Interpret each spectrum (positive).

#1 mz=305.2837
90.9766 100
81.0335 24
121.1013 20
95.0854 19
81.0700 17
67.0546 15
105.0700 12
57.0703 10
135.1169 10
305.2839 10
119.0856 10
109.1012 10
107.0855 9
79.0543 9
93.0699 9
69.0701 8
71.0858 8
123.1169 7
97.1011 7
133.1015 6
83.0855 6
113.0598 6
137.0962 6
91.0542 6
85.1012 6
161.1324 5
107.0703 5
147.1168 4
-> The ion is C21H37O+. Retention time: 399 s.

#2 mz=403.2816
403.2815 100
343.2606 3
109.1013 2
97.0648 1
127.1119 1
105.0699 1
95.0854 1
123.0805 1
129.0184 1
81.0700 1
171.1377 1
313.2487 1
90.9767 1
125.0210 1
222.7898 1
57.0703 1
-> Losses from the precursor: C2H4O2 to 343.2606. Best ion formula, uncertain: C23H40NaO4+. Retention time: 401 s.
Candidates for C23H40O4 [M+Na]+, with the chance of each: Persin, CCCCCC=CCC=CCCCCCCCC(=O)CC(O)COC(C)=O 13%; none of these 87%

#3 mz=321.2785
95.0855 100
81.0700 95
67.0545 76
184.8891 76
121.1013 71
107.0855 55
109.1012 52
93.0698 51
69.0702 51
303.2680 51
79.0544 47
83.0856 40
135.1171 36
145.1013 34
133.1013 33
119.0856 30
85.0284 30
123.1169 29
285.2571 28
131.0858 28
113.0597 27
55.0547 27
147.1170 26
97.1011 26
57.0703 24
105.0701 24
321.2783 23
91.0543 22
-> Losses from the precursor: H2O to 303.2680, 2 H2O to 285.2571. Tentatively the lipid FA 20:2;O methyl ester (C21H38O3, [M+H-H2O]+). Retention time: 402 s.

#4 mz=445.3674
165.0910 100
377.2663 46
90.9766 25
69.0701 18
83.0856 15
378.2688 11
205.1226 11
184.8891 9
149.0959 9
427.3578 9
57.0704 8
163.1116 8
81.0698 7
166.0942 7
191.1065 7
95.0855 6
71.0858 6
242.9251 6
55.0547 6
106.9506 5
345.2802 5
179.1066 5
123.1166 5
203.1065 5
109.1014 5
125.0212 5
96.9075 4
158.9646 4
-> Likely formula C29H48O3 ([M+H]+, ion C29H49O3+). Class: Prenol lipids. Retention time: 409 s.

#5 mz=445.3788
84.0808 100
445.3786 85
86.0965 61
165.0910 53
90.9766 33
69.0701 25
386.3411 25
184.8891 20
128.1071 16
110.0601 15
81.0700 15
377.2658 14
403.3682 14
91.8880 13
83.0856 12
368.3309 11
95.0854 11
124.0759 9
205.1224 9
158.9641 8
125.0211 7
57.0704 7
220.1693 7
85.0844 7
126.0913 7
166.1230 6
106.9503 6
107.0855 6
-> Losses from the precursor: C2H2O to 403.3682. Best ion formula, uncertain: C28H49N2O2+. Retention time: 412 s.

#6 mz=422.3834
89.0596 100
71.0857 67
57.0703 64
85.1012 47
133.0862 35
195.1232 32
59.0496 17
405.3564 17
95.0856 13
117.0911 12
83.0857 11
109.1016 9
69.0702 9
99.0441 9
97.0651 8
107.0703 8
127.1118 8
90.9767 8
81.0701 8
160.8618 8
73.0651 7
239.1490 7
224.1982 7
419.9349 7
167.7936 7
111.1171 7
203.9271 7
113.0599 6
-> Losses from the precursor: NH3 to 405.3564. Tentatively 2-[2-[2-(2-pentadecoxyethoxy)ethoxy]ethoxy]ethanol, CCCCCCCCCCCCCCCOCCOCCOCCOCCO or a related isomer (C23H48O5, [M+NH4]+). Class: Organooxygen compounds. Retention time: 420 s.
Candidates for C23H48O5 [M+NH4]+, with the chance of each: 2-[2-[2-(2-pentadecoxyethoxy)ethoxy]ethoxy]ethanol, CCCCCCCCCCCCCCCOCCOCCOCCOCCO 38%; none of these 62%

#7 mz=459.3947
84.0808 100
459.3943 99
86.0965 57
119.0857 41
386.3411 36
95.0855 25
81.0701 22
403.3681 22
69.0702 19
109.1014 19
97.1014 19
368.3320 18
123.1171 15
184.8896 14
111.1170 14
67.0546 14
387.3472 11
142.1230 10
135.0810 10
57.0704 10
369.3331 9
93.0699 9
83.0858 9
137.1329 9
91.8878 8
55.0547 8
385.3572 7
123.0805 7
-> Losses from the precursor: C3H9NO2 to 368.3320. Best ion formula, uncertain: C29H51N2O2+. Retention time: 422 s.

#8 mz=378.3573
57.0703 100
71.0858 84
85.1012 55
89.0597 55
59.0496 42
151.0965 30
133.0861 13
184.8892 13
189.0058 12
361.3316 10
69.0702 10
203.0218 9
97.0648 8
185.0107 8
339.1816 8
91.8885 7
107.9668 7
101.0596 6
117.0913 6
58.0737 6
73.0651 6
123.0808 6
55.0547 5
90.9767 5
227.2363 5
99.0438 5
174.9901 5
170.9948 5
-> Losses from the precursor: NH3 to 361.3316. Tentatively 2-[2-(2-pentadecoxyethoxy)ethoxy]ethanol, CCCCCCCCCCCCCCCOCCOCCOCCO or a related isomer (C21H44O4, [M+NH4]+). Class: Organooxygen compounds. Retention time: 422 s.
Candidates for C21H44O4 [M+NH4]+, with the chance of each: 2-[2-(2-pentadecoxyethoxy)ethoxy]ethanol, CCCCCCCCCCCCCCCOCCOCCOCCO 29%; none of these 71%

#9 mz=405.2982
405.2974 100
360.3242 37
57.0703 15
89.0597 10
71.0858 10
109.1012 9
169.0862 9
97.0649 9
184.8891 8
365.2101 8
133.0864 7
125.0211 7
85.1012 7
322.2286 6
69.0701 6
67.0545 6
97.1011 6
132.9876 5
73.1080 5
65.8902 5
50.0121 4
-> Small ions: 169.0862 C9H13O3+, 109.1012 C8H13+, 89.0597 C4H9O2+, 71.0858 C5H11+, 57.0703 C4H9+. Commonly read as 89.0597 (polyethylene glycol unit), though other structures fit. Retention time: 424 s.

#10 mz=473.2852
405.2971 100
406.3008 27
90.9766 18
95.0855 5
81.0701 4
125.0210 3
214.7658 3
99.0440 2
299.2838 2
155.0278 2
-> Small ions: 95.0855 C7H11+. Formula candidates: C23H41N2O8+ (48% of fragment height). Retention time: 425 s.

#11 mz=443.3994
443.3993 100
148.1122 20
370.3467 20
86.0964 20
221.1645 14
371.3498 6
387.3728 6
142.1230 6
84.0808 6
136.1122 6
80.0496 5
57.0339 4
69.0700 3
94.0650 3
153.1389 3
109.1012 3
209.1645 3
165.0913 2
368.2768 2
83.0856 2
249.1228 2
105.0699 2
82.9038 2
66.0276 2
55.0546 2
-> Best ion formula, uncertain: C29H51N2O+. Retention time: 447 s.

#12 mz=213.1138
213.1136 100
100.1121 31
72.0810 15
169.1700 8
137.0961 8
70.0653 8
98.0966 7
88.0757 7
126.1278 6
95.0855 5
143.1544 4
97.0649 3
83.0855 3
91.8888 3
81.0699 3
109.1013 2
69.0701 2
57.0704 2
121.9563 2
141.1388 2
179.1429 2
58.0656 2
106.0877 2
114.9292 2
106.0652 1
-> Likely inorganic or metal-containing ion. This scan alone may not settle the call. Retention time: 498 s.

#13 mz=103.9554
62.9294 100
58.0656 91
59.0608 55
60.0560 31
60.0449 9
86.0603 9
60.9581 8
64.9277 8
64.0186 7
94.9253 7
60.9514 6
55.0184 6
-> Not annotated. Retention time: 501 s.

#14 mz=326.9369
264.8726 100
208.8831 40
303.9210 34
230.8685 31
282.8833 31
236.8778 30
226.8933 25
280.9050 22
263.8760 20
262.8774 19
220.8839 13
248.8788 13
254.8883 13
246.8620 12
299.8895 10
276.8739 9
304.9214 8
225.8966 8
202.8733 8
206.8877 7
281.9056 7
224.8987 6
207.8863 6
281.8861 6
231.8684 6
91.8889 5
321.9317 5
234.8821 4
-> Likely inorganic or metal-containing ion. Retention time: 505 s.

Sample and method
Organism or sample type: Homo sapiens
Instrument: Q Exactive
Preparation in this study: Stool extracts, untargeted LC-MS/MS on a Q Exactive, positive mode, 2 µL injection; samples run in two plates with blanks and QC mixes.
Clinical group: schizophrenia
Method: positive mode, Q Exactive
Material: stool
Data set: Schizophrenia and aging study
Repository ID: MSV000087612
